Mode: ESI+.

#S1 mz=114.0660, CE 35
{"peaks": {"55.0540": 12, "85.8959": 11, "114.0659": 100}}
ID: Best ion formula, uncertain: C4H8N3O+. This scan alone may not settle the call. RT 2.7 min.

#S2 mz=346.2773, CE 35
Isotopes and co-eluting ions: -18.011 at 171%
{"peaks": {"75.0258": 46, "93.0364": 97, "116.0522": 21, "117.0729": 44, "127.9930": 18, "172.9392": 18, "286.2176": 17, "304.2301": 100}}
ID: Neutral losses: C3H6 to 304.2301. Candidate ion formulas, none certain: C19H40NO2S+ (score 0.21, explains 92%). RT 2.7 min.

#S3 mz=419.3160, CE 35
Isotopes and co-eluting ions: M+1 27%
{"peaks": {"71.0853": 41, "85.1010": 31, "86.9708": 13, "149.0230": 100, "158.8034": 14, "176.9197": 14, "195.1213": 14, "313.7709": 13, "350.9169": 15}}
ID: Tentatively Maxacalcitol, C=C1C(=CC=C2CCCC3(C)C2CCC3C(C)OCCC(C)(C)O)CC(O)CC1O (C26H42O4, [M+H]+). This scan alone may not settle the call. RT 2.7 min.
Peak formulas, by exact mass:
149.0230 C8H5O3+
85.1010 C6H13+
71.0853 C5H11+
Chance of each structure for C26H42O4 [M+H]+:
54% Maxacalcitol, C=C1C(=CC=C2CCCC3(C)C2CCC3C(C)OCCC(C)(C)O)CC(O)CC1O
46% something else

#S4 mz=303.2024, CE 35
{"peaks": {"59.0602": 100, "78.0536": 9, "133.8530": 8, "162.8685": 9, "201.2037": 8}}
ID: Candidate ion formulas, none certain: C13H27N4O4+ (score 0.10, explains 60%). RT 2.7 min.

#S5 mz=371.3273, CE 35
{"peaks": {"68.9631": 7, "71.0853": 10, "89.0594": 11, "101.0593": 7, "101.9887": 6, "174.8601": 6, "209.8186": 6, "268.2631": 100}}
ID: Ion formula C21H43N2O3+; adduct and structure open. This scan alone may not settle the call. The spectrum may be mixed. RT 2.7 min.
Peak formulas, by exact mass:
268.2631 C17H34NO+
101.0593 C5H9O2+
71.0853 C5H11+

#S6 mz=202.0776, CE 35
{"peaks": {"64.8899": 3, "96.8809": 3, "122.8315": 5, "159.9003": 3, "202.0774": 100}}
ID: Likely inorganic or metal-containing ion. This scan alone may not settle the call. RT 2.7 min.

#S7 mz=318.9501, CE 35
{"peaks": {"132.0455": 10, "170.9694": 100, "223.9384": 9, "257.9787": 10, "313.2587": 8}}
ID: Likely inorganic or metal-containing ion. RT 2.7 min.

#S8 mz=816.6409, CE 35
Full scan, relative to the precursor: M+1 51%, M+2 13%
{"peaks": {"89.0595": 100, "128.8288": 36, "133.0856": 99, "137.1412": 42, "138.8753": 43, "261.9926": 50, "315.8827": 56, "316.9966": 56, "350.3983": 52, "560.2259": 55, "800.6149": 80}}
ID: Best ion formula, uncertain: C42H90NO13+. This scan alone may not settle the call. RT 2.7 min.

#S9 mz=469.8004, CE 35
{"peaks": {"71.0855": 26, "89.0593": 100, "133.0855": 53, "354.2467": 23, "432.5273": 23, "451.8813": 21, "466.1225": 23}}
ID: Unassigned. The spectrum may be mixed. RT 2.7 min.

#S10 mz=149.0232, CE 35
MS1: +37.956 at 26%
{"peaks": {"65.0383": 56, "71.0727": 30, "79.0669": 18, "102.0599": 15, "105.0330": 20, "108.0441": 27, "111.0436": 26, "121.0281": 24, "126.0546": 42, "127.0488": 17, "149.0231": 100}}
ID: Ion formula C8H5O3+; adduct and structure open. RT 2.7 min.

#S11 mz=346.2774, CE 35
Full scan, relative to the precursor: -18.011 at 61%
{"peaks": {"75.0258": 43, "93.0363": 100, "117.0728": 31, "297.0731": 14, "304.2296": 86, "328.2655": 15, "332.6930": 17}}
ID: Neutral losses: H2O to 328.2655, C3H6 to 304.2296. Candidate ion formulas, none certain: C19H40NO2S+ (score 0.48, explains 82%). RT 2.6 min.

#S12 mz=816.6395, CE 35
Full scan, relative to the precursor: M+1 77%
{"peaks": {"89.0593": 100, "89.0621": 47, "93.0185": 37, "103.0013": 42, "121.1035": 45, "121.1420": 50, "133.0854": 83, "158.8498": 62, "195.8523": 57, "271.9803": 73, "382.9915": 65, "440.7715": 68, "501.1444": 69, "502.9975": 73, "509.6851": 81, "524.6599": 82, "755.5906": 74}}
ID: Best ion formula, uncertain: C42H90NO13+. This scan alone may not settle the call. RT 2.6 min.

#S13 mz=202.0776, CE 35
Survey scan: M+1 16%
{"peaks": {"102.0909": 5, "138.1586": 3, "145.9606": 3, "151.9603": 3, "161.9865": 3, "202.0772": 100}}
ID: Likely inorganic or metal-containing ion. This scan alone may not settle the call. RT 2.7 min.

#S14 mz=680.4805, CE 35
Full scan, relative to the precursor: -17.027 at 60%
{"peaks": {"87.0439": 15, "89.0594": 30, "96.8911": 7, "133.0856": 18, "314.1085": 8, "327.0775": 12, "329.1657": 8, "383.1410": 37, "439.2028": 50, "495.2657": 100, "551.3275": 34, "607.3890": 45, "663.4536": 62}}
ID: Likely Tris(2,4-di-tert-butylphenyl)phosphate, CC(C)(C)c1ccc(OP(=O)(Oc2ccc(C(C)(C)C)cc2C(C)(C)C)Oc2ccc(C(C)(C)C)cc2C(C)(C)C)c(C(C)(C)C)c1 or a close isomer (C42H63O4P, [M+NH4]+). RT 2.7 min.
Peak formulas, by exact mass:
663.4536 C42H64O4P+ (loss of NH3)
607.3890 C38H56O4P+ (loss of C4H11N)
551.3275 C34H48O4P+
495.2657 C30H40O4P+
439.2028 C26H32O4P+
383.1410 C22H24O4P+
Chance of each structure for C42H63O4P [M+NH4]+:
41% Tris(2,4-di-tert-butylphenyl)phosphate, CC(C)(C)c1ccc(OP(=O)(Oc2ccc(C(C)(C)C)cc2C(C)(C)C)Oc2ccc(C(C)(C)C)cc2C(C)(C)C)c(C(C)(C)C)c1
59% something else

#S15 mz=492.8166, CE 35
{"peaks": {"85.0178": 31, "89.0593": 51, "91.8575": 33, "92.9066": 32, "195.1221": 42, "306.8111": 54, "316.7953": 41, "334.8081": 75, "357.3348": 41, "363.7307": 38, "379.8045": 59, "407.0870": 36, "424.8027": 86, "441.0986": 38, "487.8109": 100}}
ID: Likely inorganic or metal-containing ion. The spectrum may be mixed. RT 2.7 min.

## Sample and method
Instrument: Obitrap ID-X Tribrid
Study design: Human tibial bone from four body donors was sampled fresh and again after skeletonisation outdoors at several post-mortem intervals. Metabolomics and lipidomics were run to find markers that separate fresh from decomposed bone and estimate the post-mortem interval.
Run type: blank
Method: HILIC, positive ESI, metabolomics
Data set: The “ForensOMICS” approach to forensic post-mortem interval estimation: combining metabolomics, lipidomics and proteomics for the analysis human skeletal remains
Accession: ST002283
